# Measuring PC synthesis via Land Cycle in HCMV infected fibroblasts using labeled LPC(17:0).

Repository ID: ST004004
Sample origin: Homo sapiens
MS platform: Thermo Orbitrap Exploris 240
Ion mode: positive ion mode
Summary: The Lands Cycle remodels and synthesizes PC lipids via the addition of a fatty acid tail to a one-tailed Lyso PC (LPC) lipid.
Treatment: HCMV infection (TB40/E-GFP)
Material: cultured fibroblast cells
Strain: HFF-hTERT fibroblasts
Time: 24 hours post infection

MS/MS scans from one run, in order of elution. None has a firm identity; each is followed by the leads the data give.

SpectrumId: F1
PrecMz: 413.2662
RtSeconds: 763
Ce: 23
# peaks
77.8817 / 53
107.9584 / 51
189.0158 / 76 (C8H6NaO4+)
198.2136 / 55
200.0325 / 54
228.9625 / 128
300.0034 / 53
301.1407 / 928 (C16H22NaO4+)
413.2659 / 10000 (C24H38NaO4+ precursor)
Annotation: [M+Na]+ of C24H38O4; a weak lead is Dioctyl Phthalate, CCCCCCCCOC(=O)c1ccccc1C(=O)OCCCCCCCC or something close to it. Likely class: Benzene and substituted derivatives. (p = 0.59).
Ranked candidates for C24H38O4 [M+Na]+: Dioctyl Phthalate, CCCCCCCCOC(=O)c1ccccc1C(=O)OCCCCCCCC: 59%; Diisooctyl phthalate, CC(C)CCCCCOC(=O)c1ccccc1C(=O)OCCCCCC(C)C: 17%; something else: 24%

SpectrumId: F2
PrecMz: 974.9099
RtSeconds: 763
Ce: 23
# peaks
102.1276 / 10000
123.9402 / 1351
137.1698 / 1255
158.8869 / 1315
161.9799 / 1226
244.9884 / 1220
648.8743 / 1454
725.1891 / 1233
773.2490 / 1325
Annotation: Ion formula probably C62H120NO6+.

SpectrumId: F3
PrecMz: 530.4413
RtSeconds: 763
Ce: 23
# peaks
87.0053 / 2766
132.8968 / 3135
266.1751 / 10000 (C15H24NO3+)
498.3936 / 3499
Annotation: Ion formula probably C30H60NO6+. A better scan would help confirm this. (p = 0.80)

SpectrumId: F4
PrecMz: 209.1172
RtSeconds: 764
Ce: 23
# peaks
135.0804 / 7588 (C9H11O+)
149.0233 / 279
209.1172 / 10000 (C12H17O3+ precursor)
Annotation: Ion C12H17O3+, likely [M+H]+ of C12H16O3; structure open. (p = 0.84)

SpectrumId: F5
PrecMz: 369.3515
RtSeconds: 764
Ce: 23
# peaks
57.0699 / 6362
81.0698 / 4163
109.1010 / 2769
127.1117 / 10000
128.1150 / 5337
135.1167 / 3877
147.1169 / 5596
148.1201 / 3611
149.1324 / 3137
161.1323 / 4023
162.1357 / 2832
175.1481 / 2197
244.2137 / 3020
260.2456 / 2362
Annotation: Composition C27H45+; not identified further. A better scan would help confirm this. Much of the strong signal is not assigned to this ion.

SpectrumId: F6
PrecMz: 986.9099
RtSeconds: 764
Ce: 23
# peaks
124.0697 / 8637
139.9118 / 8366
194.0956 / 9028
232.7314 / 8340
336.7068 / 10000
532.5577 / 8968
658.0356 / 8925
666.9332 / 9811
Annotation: Ion formula probably C63H120NO6+.

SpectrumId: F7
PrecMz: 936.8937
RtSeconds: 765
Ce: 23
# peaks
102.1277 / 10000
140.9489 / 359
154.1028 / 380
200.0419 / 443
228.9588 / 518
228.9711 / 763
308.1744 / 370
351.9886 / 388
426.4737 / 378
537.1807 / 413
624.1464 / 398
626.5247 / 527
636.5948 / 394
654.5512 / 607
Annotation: Ion formula probably C59H118NO6+. (p = 0.79)

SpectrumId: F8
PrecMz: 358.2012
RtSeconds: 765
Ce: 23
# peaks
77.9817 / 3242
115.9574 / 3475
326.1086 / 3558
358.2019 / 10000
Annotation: Ion formula probably C21H28NO4+.
